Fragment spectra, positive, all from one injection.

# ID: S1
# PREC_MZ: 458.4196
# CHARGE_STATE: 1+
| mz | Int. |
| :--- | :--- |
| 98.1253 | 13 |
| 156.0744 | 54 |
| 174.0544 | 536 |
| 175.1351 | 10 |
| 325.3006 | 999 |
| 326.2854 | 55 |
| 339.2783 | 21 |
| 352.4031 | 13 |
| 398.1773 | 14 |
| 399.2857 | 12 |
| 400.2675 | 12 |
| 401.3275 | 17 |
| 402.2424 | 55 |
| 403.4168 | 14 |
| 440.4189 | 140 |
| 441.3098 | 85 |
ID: Composition C27H56NO4+; not identified further. This scan alone may not settle the call. Observed at 41.6 min.

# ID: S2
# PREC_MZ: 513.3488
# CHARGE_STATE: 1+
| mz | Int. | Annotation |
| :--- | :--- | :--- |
| 345.1619 | 12 |  |
| 401.2243 | 186 | C24H34O3P+ |
| 457.2867 | 999 | C28H42O3P+ loss of C4H8 |
| 513.3491 | 125 | C32H50O3P+ (precursor) |
ID: Tentative composition C32H50O3P+. Observed at 41.6 min.
Possible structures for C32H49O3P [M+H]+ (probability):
  CC(C)COp1oc2c(C(C)(C)C)cc(C(C)(C)C)cc2c2cc(C(C)(C)C)cc(C(C)(C)C)c2o1, p=0.12
  CCCCOp1oc2c(C(C)(C)C)cc(C(C)(C)C)cc2c2cc(C(C)(C)C)cc(C(C)(C)C)c2o1 (in silico), p=0.08
  CC(C)COp1oc2c(CC(C)C)cc(CC(C)C)cc2c2cc(CC(C)C)cc(CC(C)C)c2o1, p=0.04
  none of these, p=0.76

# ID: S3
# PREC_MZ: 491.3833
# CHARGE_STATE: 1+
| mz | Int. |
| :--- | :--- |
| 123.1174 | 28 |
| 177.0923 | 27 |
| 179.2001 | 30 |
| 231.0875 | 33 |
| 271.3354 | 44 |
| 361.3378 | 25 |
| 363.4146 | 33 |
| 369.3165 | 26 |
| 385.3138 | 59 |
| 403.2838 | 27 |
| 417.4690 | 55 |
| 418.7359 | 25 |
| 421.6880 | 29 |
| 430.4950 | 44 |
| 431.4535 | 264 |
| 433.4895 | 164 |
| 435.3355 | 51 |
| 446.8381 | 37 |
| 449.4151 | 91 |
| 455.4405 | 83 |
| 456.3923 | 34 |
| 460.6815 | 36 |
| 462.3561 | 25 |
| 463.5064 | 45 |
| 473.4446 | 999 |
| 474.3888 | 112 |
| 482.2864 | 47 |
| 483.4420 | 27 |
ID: Tentative composition C29H51N2O4+. This scan alone may not settle the call. Much of the strong signal is not assigned to this ion. Observed at 41.7 min.

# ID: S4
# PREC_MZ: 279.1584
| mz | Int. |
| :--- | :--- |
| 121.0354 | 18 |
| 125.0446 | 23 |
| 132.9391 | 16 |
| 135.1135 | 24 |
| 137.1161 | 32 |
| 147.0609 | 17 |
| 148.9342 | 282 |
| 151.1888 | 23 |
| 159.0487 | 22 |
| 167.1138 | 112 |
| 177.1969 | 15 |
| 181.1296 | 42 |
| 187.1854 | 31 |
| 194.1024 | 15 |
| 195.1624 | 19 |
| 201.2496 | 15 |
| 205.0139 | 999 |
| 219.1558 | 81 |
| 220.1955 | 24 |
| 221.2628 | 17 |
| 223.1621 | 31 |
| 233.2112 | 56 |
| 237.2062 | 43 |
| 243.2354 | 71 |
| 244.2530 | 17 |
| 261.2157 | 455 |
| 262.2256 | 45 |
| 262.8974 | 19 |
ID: Composition C16H23O4+; not identified further. This scan alone may not settle the call. Much of the strong signal is not assigned to this ion. Observed at 41.8 min.

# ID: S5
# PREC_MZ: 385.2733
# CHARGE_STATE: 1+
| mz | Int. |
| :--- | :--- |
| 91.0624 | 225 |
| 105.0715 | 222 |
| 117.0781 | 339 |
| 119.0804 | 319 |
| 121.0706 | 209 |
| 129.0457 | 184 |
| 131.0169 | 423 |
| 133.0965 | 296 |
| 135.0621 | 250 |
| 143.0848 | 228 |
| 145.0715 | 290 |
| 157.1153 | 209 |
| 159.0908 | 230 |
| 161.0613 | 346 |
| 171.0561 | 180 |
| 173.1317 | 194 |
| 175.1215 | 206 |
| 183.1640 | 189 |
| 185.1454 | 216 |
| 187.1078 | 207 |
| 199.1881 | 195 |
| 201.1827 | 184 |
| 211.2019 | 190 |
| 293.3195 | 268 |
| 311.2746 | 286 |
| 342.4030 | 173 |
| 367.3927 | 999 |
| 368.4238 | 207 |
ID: Composition C25H37O3+; not identified further. This scan alone may not settle the call. Much of the strong signal is not assigned to this ion. Observed at 41.9 min.

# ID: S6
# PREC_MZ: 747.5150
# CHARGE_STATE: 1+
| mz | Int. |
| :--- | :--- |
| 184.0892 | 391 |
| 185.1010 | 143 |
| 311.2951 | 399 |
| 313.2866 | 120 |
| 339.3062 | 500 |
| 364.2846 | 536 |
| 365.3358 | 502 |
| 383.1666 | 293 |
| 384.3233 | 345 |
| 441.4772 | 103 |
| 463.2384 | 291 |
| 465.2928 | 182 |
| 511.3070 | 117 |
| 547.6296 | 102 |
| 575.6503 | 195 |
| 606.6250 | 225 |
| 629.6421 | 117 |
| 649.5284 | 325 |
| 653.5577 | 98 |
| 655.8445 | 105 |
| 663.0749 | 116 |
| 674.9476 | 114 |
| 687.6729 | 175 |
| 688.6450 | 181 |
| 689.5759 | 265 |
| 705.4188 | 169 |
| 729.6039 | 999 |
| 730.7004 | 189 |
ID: Tentative composition C40H76O10P+. This ion alone may not settle the call. Observed at 41.9 min.

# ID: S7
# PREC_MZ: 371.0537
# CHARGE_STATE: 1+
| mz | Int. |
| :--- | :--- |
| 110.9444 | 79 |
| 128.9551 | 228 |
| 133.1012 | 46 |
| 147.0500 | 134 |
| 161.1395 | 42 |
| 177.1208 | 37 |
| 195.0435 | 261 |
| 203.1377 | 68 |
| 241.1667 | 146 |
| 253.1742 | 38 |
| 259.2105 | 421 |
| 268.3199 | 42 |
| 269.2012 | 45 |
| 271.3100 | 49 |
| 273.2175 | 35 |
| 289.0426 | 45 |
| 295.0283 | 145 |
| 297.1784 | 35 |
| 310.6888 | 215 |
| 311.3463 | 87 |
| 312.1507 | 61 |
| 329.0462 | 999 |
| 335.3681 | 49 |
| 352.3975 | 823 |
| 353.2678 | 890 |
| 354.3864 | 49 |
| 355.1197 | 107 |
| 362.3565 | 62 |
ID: Likely metal adduct ion. This scan alone may not settle the call. Observed at 41.9 min.

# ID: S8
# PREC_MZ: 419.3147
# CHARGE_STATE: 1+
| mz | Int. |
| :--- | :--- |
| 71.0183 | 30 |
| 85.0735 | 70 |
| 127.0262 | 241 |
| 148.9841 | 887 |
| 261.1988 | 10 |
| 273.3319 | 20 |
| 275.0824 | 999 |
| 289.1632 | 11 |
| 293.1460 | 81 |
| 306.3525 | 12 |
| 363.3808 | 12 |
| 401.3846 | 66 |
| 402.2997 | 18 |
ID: Tentative composition C26H43O4+. This scan alone may not settle the call. Much of the strong signal is not assigned to this ion. Observed at 42.1 min.

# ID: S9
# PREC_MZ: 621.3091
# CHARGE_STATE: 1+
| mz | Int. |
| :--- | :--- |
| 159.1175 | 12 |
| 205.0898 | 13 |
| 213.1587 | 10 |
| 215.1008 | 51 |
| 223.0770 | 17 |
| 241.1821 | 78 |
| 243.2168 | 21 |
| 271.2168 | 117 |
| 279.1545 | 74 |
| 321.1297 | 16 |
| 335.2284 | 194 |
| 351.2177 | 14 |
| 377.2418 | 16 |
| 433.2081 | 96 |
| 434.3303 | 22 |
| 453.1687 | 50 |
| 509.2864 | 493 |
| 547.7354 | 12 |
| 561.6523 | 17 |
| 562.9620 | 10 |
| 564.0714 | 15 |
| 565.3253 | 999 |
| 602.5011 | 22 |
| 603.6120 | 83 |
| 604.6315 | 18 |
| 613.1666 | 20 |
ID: Composition C33H51O7P2+; not identified further. This scan alone may not settle the call. Observed at 42.2 min.

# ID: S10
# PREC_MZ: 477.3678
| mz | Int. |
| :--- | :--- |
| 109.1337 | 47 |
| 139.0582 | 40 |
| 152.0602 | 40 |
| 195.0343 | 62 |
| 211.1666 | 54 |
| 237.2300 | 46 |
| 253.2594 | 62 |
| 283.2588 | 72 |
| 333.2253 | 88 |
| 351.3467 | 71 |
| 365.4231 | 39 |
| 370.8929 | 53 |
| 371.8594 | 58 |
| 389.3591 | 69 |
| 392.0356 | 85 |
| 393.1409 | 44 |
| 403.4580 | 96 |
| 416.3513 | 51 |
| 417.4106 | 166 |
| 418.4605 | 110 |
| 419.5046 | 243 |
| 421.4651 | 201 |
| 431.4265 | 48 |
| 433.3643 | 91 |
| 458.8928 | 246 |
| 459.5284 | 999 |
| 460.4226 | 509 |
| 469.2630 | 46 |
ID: Tentative composition C28H49N2O4+. This scan alone may not settle the call. Much of the strong signal is not assigned to this ion. Observed at 42.2 min.

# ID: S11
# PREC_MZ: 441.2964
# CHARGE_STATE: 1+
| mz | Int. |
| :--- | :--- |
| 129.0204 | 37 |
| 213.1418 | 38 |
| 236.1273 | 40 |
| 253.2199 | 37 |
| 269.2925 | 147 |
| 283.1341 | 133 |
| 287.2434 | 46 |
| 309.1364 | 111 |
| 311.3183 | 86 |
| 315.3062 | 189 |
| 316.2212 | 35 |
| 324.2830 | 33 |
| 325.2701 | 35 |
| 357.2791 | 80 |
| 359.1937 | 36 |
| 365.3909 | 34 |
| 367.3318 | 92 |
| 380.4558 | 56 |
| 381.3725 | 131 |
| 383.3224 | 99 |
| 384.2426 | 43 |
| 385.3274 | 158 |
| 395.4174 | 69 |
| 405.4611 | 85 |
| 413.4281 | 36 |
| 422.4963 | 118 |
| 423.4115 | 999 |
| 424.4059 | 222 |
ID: Tentative composition C26H42NaO4+. This scan alone may not settle the call. Observed at 42.2 min.

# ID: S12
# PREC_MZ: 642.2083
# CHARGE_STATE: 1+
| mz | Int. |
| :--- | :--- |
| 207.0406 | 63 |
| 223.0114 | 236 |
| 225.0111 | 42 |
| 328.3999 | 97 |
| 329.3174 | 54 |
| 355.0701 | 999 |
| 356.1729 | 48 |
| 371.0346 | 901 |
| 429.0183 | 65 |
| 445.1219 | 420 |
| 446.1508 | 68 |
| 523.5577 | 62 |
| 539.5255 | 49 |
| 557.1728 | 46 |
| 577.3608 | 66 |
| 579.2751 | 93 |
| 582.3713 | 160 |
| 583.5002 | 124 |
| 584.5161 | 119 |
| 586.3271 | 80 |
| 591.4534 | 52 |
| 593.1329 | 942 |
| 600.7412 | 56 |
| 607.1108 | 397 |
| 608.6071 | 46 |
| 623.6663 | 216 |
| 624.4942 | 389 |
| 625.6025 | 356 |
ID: Likely siloxane background ion. This scan alone may not settle the call. Observed at 42.2 min.

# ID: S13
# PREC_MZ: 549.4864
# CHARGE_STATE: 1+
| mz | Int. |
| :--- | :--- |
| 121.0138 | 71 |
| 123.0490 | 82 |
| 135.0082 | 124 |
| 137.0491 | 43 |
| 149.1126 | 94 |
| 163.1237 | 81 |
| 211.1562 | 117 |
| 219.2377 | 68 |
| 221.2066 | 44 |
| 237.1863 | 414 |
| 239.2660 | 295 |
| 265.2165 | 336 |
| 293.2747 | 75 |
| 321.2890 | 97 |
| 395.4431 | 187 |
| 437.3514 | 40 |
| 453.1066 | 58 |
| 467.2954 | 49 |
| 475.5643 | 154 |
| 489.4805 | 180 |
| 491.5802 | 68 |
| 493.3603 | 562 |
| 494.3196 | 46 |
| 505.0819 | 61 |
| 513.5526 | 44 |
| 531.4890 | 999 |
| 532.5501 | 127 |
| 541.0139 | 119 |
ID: Tentative composition C35H65O4+. Much of the strong signal is not assigned to this ion. Observed at 42.3 min.

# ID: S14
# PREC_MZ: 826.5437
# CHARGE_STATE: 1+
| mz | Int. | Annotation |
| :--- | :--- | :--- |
| 184.0116 | 117 |  |
| 221.9090 | 51 |  |
| 265.1247 | 41 |  |
| 341.2959 | 36 |  |
| 441.3234 | 52 |  |
| 442.2946 | 32 |  |
| 487.3847 | 53 |  |
| 605.5742 | 47 |  |
| 619.6231 | 75 |  |
| 627.5348 | 999 | C41H71O4+ |
| 641.3380 | 74 |  |
| 641.9816 | 32 |  |
| 685.7622 | 80 |  |
| 698.7203 | 37 |  |
| 703.4908 | 39 |  |
| 725.6559 | 66 |  |
| 728.4492 | 34 |  |
| 738.5712 | 39 |  |
| 739.5811 | 57 |  |
| 741.4124 | 60 |  |
| 753.0696 | 32 |  |
| 766.6949 | 58 |  |
| 767.4743 | 46 | C45H67O10+ loss of C3H9N |
| 768.5932 | 102 |  |
| 782.3095 | 39 |  |
| 790.5130 | 50 |  |
| 796.8160 | 60 |  |
| 808.6707 | 450 |  |
ID: Tentative composition C48H76NO10+. This ion alone may not settle the call. Observed at 42.3 min.

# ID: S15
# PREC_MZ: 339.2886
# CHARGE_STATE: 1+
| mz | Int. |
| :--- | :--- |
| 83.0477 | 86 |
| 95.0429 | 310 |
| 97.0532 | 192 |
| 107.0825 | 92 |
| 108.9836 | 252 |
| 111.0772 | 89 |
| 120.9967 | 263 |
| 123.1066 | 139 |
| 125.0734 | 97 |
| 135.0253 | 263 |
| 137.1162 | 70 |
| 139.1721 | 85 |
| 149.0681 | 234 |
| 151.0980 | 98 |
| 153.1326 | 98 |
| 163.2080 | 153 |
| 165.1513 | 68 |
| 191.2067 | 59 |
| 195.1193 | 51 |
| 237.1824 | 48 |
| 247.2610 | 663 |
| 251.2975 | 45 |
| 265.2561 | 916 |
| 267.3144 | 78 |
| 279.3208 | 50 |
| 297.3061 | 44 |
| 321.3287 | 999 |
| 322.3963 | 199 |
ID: Composition C21H39O3+; not identified further. This scan alone may not settle the call. Much of the strong signal is not assigned to this ion. Observed at 42.4 min.

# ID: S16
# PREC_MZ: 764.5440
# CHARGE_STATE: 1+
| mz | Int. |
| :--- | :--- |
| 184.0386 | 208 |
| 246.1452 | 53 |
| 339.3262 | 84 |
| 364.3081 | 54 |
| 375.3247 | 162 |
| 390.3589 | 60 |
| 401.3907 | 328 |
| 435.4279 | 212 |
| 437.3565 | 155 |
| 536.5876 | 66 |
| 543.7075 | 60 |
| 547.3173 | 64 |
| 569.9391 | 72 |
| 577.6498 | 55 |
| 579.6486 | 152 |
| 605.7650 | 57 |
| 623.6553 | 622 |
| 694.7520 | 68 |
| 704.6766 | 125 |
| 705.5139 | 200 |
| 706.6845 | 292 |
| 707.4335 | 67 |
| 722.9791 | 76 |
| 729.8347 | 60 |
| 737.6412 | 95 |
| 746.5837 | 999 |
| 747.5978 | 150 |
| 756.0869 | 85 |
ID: Tentative composition C40H79NO10P+. This scan alone may not settle the call. Much of the strong signal is not assigned to this ion. Observed at 42.4 min.

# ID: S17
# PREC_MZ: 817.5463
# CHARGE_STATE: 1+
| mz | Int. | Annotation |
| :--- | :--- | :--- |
| 380.3958 | 38 |  |
| 415.4283 | 103 | C30H55+ |
| 433.3896 | 999 |  |
| 437.2741 | 80 | C22H37N4O5+ |
| 438.2819 | 63 |  |
| 457.5016 | 33 |  |
| 487.3446 | 99 | C31H43N4O+ |
| 505.2780 | 373 | C26H39N3O7+• |
| 509.5228 | 46 |  |
| 575.8178 | 41 |  |
| 576.4568 | 229 |  |
| 579.6288 | 70 |  |
| 599.5228 | 51 |  |
| 632.7029 | 235 |  |
| 645.6759 | 205 |  |
| 688.5533 | 121 | C45H72N2O3+• |
| 719.7012 | 41 |  |
| 735.5526 | 43 |  |
| 743.3864 | 36 |  |
| 757.6969 | 102 |  |
| 771.1310 | 46 |  |
| 772.6870 | 229 |  |
| 774.0347 | 39 |  |
| 781.8823 | 33 |  |
| 782.7338 | 89 |  |
| 799.6633 | 470 |  |
| 800.7545 | 369 |  |
| 808.9437 | 38 |  |
ID: C48H73N4O7+; most likely C48H69N3O7 as [M+NH4]+. No structure assigned. This ion alone may not settle the call. Observed at 42.4 min.

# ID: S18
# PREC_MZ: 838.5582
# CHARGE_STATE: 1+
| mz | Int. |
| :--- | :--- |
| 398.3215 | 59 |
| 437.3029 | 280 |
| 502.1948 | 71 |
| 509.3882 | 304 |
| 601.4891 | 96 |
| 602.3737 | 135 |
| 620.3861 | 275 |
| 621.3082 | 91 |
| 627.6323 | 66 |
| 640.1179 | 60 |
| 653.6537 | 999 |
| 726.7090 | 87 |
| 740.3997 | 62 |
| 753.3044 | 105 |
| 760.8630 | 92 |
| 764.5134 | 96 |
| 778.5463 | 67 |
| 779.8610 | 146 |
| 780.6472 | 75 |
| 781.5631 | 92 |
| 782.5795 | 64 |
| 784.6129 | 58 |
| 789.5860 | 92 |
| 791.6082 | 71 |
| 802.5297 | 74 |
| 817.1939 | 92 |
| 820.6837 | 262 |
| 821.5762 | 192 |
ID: Tentative composition C46H81NO10P+. This scan alone may not settle the call. Much of the strong signal is not assigned to this ion. Observed at 42.5 min.

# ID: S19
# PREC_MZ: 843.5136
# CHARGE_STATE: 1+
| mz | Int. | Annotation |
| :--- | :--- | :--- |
| 91.0540 | 11 |  |
| 93.0698 | 16 |  |
| 95.0855 | 22 |  |
| 107.0855 | 12 |  |
| 109.1013 | 11 |  |
| 119.0858 | 11 |  |
| 120.9663 | 372 |  |
| 121.1012 | 22 |  |
| 131.0855 | 13 |  |
| 133.1016 | 11 |  |
| 135.1172 | 15 |  |
| 145.1019 | 12 |  |
| 176.9928 | 26 |  |
| 195.0032 | 105 | C3H9NaO6P+ |
| 265.2528 | 13 |  |
| 339.2898 | 862 | C21H39O3+ |
| 361.2720 | 94 | C21H38NaO3+ |
| 385.2741 | 591 | C25H37O3+ |
| 407.2560 | 794 |  |
| 425.2672 | 40 |  |
| 441.2383 | 32 |  |
| 459.2486 | 506 | C21H41NaO7P+ |
| 487.2220 | 58 | C25H37NaO6P+ |
| 505.2332 | 999 |  |
| 843.5042 | 28 |  |
ID: Tentative composition C46H77NaO10P+. Observed at 42.5 min.

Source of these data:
Source: Homo sapiens
MS platform: LTQ Orbitrap Velos
Method: lipidomics, positive mode
Time: 12 hours
Treatment: MERS-CoV delta4b mutant infection
Material: Calu-3 2B4 cells
Study: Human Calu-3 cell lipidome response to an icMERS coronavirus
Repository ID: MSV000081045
